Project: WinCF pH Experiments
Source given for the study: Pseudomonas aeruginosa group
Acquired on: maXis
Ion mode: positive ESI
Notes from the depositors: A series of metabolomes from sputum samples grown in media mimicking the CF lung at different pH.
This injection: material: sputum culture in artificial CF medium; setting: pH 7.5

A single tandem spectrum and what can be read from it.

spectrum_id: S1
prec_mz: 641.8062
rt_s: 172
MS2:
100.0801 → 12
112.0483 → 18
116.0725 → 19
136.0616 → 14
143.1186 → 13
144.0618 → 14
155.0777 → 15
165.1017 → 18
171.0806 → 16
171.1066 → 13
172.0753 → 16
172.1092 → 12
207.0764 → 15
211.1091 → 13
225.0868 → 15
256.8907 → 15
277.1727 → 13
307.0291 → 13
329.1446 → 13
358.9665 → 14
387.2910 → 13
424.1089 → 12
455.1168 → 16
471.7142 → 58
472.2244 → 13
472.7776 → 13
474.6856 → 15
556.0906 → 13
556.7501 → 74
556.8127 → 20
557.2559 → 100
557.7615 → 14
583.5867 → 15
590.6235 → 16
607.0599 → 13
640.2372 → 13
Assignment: Small ions: 143.1186 C7H15N2O+. No confident formula. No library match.
